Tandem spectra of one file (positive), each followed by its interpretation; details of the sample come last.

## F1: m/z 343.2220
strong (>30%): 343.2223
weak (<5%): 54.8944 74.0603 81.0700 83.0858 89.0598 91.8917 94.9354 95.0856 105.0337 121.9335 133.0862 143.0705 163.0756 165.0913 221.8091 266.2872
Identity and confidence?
By mass alone: 143.0705 C7H11O3+, 133.0862 C6H13O3+, 95.0856 C7H11+, 89.0598 C4H9O2+, 83.0858 C6H11+, 81.0700 C6H9+, 74.0603 C3H8NO+. Commonly read as 133.0862 (polyethylene glycol unit), 89.0598 (polyethylene glycol unit), though other structures fit. No formula scored well. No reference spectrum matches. tR 6.1 min.

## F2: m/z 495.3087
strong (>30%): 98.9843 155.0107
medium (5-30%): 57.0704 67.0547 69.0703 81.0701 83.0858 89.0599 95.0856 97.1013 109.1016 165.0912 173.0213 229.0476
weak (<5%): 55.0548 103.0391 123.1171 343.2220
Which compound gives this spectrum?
Likely formula C24H47O8P ([M+H]+, ion C24H48O8P+). Likely class: Glycerophospholipids. tR 6.1 min.
Assigned peaks: 229.0476: C6H14O7P+; 173.0213: C3H10O6P+; 165.0912: C10H13O2+; 155.0107: C3H8O5P+; 123.1171: C9H15+; 109.1016: C8H13+; 103.0391: C4H7O3+; 98.9843: H4O4P+; 97.1013: C7H13+; 95.0856: C7H11+; 89.0599: C4H9O2+; 83.0858: C6H11+; 81.0701: C6H9+; 69.0703: C5H9+; 67.0547: C5H7+; 57.0704: C4H9+; 55.0548: C4H7+

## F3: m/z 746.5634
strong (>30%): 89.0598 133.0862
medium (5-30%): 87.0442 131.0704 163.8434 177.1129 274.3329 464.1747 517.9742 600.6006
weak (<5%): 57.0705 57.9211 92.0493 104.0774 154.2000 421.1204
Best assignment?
Likely formula C37H76O13 ([M+NH4]+, ion C37H80NO13+). Likely class: Organooxygen compounds. tR 6.1 min.
Assigned peaks: 177.1129: C8H17O4+; 133.0862: C6H13O3+; 131.0704: C6H11O3+; 89.0598: C4H9O2+; 87.0442: C4H7O2+; 57.0705: C4H9+
Ranked candidates for C37H76O13 [M+NH4]+: CCCCCCCCCCCCCOCCOCCOCCOCCOCCOCCOCCOCCOCCOCCOCCOCCO, p=46%; CC(C)CCCCCCCCCCOCCOCCOCCOCCOCCOCCOCCOCCOCCOCCOCCOCCO, p=4%; something else, p=50%

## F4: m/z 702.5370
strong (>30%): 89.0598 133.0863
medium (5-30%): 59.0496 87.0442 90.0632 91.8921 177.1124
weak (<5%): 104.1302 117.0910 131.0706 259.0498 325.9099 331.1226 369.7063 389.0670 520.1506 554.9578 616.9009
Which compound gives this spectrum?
Ion formula probably C35H76NO12+. tR 6.2 min.
Assigned peaks: 177.1124: C8H17O4+; 133.0863: C6H13O3+; 117.0910: C6H13O2+; 89.0598: C4H9O2+; 87.0442: C4H7O2+; 59.0496: C3H7O+
Ranked candidates for C35H72O12 [M+NH4]+: CCCCCCCCCCCCCOCCOCCOCCOCCOCCOCCOCCOCCOCCOCCOCCO, p=41%; something else, p=59%

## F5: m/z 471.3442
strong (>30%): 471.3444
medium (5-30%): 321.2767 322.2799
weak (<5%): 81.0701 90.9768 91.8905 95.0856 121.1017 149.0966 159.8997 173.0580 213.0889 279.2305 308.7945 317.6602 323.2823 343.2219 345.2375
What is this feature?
Ion formula probably C28H48NaO4+. tR 6.2 min.
Assigned peaks: 471.3444: precursor; 321.2767: C19H38NaO2+; 213.0889: C12H14NaO2+; 173.0580: C9H10NaO2+; 149.0966: C10H13O+; 121.1017: C9H13+; 95.0856: C7H11+; 81.0701: C6H9+
Ranked candidates for C28H48O4 [M+Na]+: Cc1c(O)cc2c(c1C)OC(C)(CCCC(C)CCCC(C)(O)CCCC(C)(C)O)CC2 (in silico), p=14%; something else, p=86%

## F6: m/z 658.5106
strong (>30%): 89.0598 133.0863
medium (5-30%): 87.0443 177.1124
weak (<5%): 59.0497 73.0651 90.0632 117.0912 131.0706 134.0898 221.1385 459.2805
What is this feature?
Likely formula C33H68O11 ([M+NH4]+, ion C33H72NO11+). Likely class: Organooxygen compounds. tR 6.2 min.
Assigned peaks: 459.2805: C20H43O11+; 177.1124: C8H17O4+; 133.0863: C6H13O3+; 89.0598: C4H9O2+; 87.0443: C4H7O2+
Ranked candidates for C33H68O11 [M+NH4]+: C13-Alcohol-10-ethoxylate, CCCCCCCCCCCCCOCCOCCOCCOCCOCCOCCOCCOCCOCCOCCO, p=23%; CCCCCCCCCCCC(C)OCCOCCOCCOCCOCCOCCOCCOCCOCCOCCO, p=20%; CC(C)CCCCCCCCCCOCCOCCOCCOCCOCCOCCOCCOCCOCCOCCO, p=5%; something else, p=52%

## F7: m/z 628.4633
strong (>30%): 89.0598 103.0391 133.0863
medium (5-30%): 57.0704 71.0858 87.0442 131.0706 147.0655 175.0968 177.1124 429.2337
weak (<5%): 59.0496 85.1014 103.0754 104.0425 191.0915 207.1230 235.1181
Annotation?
[M+NH4]+ of C31H62O11; a weak lead is CCCCCCCCCCCCCOCCOCCOCCOCCOCCOCCOCCOCCOCC(=O)O or something close to it. Likely class: Carboxylic acids and derivatives. tR 6.2 min.
Assigned peaks: 429.2337: C18H37O11+; 235.1181: C10H19O6+; 207.1230: C9H19O5+; 191.0915: C8H15O5+; 177.1124: C8H17O4+; 175.0968: C8H15O4+; 147.0655: C6H11O4+; 133.0863: C6H13O3+; 131.0706: C6H11O3+; 103.0754: C5H11O2+; 103.0391: C4H7O3+; 89.0598: C4H9O2+; 87.0442: C4H7O2+; 71.0858: C5H11+; 59.0496: C3H7O+; 57.0704: C4H9+
Ranked candidates for C31H62O11 [M+NH4]+: CCCCCCCCCCCCCOCCOCCOCCOCCOCCOCCOCCOCCOCC(=O)O, p=56%; something else, p=44%

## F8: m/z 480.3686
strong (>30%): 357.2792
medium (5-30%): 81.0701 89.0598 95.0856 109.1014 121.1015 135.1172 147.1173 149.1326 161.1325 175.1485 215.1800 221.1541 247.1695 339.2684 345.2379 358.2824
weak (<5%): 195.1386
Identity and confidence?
Ion formula probably C28H50NO5+. Some main peaks are unassigned, so the spectrum may be mixed. tR 6.2 min.

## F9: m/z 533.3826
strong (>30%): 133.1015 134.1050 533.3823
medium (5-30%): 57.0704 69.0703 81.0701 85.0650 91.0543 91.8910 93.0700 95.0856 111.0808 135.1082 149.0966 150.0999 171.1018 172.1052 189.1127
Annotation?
By mass alone: 171.1018 C9H15O3+, 149.0966 C10H13O+, 133.1015 C10H13+, 111.0808 C7H11O+, 95.0856 C7H11+, 93.0700 C7H9+, 91.0543 C7H7+, 85.0650 C5H9O+, 81.0701 C6H9+, 69.0703 C5H9+, 57.0704 C4H9+. No formula scored well. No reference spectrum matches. tR 6.3 min.

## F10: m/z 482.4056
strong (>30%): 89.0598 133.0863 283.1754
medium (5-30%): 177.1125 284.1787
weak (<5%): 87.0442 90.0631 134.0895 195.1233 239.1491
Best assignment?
Likely formula C25H52O7 ([M+NH4]+, ion C25H56NO7+). Likely class: Organooxygen compounds. tR 6.3 min.
Assigned peaks: 283.1754: C12H27O7+
Ranked candidates for C25H52O7 [M+NH4]+: CCCCCCCCCCCCCOCCOCCOCCOCCOCCOCCO, p=27%; CCCCCCCCCCCC(C)OCCOCCOCCOCCOCCOCCO (in silico), p=8%; something else, p=65%

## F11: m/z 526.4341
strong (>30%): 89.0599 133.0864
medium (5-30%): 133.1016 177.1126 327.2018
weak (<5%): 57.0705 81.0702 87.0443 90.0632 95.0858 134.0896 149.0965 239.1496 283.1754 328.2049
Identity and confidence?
Likely formula C27H56O8 ([M+NH4]+, ion C27H60NO8+). Likely class: Organooxygen compounds. tR 6.3 min.
Assigned peaks: 327.2018: C14H31O8+; 149.0965: C10H13O+; 133.1016: C10H13+
Ranked candidates for C27H56O8 [M+NH4]+: CCCCCCCCCCCCCOCCOCCOCCOCCOCCOCCOCCO, p=18%; CCCCCCCCCCCC(C)OCCOCCOCCOCCOCCOCCOCCO (in silico), p=6%; something else, p=76%

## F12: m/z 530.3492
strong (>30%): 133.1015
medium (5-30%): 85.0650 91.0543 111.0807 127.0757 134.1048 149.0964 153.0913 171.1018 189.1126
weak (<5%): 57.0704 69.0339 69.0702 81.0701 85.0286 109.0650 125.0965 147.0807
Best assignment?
Likely formula C31H44O6 ([M+NH4]+, ion C31H48NO6+). Likely class: Benzene and substituted derivatives. tR 6.3 min.
Assigned peaks: 189.1126: C9H17O4+; 171.1018: C9H15O3+; 153.0913: C9H13O2+; 149.0964: C10H13O+; 133.1015: C10H13+; 127.0757: C7H11O2+; 111.0807: C7H11O+; 91.0543: C7H7+; 85.0650: C5H9O+; 57.0704: C4H9+

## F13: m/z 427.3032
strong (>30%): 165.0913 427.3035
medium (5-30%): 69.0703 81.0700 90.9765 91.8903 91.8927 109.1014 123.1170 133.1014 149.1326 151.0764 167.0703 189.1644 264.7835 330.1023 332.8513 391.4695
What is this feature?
By mass alone: 149.1326 C11H17+, 133.1014 C10H13+, 123.1170 C9H15+, 109.1014 C8H13+, 81.0700 C6H9+, 69.0703 C5H9+. No formula scored well. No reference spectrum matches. tR 6.3 min.

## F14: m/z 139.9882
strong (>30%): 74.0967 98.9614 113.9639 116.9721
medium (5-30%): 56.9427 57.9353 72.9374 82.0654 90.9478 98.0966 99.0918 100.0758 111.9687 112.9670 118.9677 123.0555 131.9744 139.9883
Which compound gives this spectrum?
Reads as inorganic or metal-containing ion. tR 6.3 min.

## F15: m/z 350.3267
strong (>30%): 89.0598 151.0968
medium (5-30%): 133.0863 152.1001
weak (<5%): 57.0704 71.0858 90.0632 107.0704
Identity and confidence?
[M+NH4]+ of C19H40O4; a weak lead is 2-[2-(2-tridecoxyethoxy)ethoxy]ethanol, CCCCCCCCCCCCCOCCOCCOCCO or something close to it. Likely class: Organooxygen compounds. tR 6.3 min.
Assigned peaks: 151.0968: C6H15O4+; 107.0704: C4H11O3+
Ranked candidates for C19H40O4 [M+NH4]+: 2-[2-(2-tridecoxyethoxy)ethoxy]ethanol, CCCCCCCCCCCCCOCCOCCOCCO, p=50%; 2-[2-(2-tridecan-2-yloxyethoxy)ethoxy]ethanol, CCCCCCCCCCCC(C)OCCOCCOCCO, p=9%; something else, p=41%

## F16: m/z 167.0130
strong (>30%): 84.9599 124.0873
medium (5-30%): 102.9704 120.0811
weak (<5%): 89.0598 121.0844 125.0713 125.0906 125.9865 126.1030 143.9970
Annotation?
Probably not a sample metabolite as such: calcium adduct ion, CaC5H7N2O2+. tR 6.3 min.

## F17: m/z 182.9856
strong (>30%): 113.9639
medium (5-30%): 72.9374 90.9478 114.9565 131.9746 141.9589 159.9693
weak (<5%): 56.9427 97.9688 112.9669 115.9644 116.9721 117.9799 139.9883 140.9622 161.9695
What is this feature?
Reads as inorganic or metal-containing ion. tR 6.3 min.

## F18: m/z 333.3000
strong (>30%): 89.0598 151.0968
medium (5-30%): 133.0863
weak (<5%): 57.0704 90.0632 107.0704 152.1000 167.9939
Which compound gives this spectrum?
[M+H]+ of C19H40O4; probably 2-[2-(2-tridecoxyethoxy)ethoxy]ethanol, CCCCCCCCCCCCCOCCOCCOCCO or a near isomer. Likely class: Organooxygen compounds. tR 6.3 min.
Assigned peaks: 151.0968: C6H15O4+
Ranked candidates for C19H40O4 [M+H]+: 2-[2-(2-tridecoxyethoxy)ethoxy]ethanol, CCCCCCCCCCCCCOCCOCCOCCO, p=70%; something else, p=30%

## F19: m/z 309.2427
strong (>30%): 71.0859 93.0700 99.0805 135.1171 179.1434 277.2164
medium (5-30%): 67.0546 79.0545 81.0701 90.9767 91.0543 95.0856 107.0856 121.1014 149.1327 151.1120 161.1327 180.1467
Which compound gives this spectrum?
Tentatively the lipid FA 18:3;O methyl ester (C19H32O3, [M+H]+). tR 6.3 min.
Assigned peaks: 277.2164: C18H29O2+ loss of CH4O; 179.1434: C12H19O+; 161.1327: C12H17+; 151.1120: C10H15O+; 149.1327: C11H17+; 135.1171: C10H15+; 121.1014: C9H13+; 107.0856: C8H11+; 99.0805: C6H11O+; 95.0856: C7H11+; 93.0700: C7H9+; 91.0543: C7H7+; 81.0701: C6H9+; 79.0545: C6H7+; 71.0859: C5H11+; 67.0546: C5H7+

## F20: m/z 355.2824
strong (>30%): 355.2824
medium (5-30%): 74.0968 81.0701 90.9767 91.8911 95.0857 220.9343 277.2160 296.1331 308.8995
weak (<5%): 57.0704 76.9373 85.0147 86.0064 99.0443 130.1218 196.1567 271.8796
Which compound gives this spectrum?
The ion is C19H40NaO4+. This ion alone may not settle the call. tR 6.4 min.

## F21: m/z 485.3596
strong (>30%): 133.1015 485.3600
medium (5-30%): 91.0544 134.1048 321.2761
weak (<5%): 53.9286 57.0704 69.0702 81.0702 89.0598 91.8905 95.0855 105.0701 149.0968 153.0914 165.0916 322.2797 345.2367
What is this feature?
Ion formula probably C29H50NaO4+. This ion alone may not settle the call. tR 6.4 min.
Assigned peaks: 485.3600: precursor; 321.2761: C19H38NaO2+; 153.0914: C9H13O2+; 149.0968: C10H13O+; 133.1015: C10H13+; 105.0701: C8H9+; 95.0855: C7H11+; 91.0544: C7H7+; 81.0702: C6H9+; 69.0702: C5H9+; 57.0704: C4H9+

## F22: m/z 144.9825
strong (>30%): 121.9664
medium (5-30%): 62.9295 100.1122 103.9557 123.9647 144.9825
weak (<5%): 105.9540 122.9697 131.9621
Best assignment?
Reads as inorganic or metal-containing ion. tR 6.4 min.

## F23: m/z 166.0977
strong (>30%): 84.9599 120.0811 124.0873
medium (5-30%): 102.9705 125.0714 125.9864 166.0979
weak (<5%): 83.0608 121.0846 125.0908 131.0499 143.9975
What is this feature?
Likely formula C8H11N3O ([M+H]+, ion C8H12N3O+). tR 6.4 min.

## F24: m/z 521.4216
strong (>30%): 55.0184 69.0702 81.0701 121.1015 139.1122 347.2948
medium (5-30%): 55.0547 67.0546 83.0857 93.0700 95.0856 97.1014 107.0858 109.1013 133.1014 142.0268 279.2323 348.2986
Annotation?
Likely formula C32H56O5 ([M+H]+, ion C32H57O5+). tR 6.4 min.
Assigned peaks: 347.2948: C23H39O2+; 279.2323: C18H31O2+; 142.0268: C6H6O4+•; 139.1122: C9H15O+; 133.1014: C10H13+; 121.1015: C9H13+; 109.1013: C8H13+; 107.0858: C8H11+; 97.1014: C7H13+; 95.0856: C7H11+; 93.0700: C7H9+; 83.0857: C6H11+; 81.0701: C6H9+; 69.0702: C5H9+; 67.0546: C5H7+; 55.0547: C4H7+; 55.0184: C3H3O+

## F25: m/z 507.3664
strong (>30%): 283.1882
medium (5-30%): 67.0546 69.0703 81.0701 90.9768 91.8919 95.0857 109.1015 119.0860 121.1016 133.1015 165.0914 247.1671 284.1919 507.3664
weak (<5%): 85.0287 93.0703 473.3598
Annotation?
Ion formula probably C28H52NaO6+. tR 6.4 min.
Assigned peaks: 507.3664: precursor; 283.1882: C14H28NaO4+; 247.1671: C14H24NaO2+; 165.0914: C10H13O2+; 133.1015: C10H13+; 121.1016: C9H13+; 119.0860: C9H11+; 109.1015: C8H13+; 95.0857: C7H11+; 93.0703: C7H9+; 85.0287: C4H5O2+; 81.0701: C6H9+; 69.0703: C5H9+; 67.0546: C5H7+

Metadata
Organism or sample type: Homo sapiens
Mass spectrometer: Q Exactive
Study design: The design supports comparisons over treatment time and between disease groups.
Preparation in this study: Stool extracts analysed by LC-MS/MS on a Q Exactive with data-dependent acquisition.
Sample: clinical group: inflammatory bowel disease; time: week 3; material: feces
Project: Untargeted Metabolomics Samples UCSD
MassIVE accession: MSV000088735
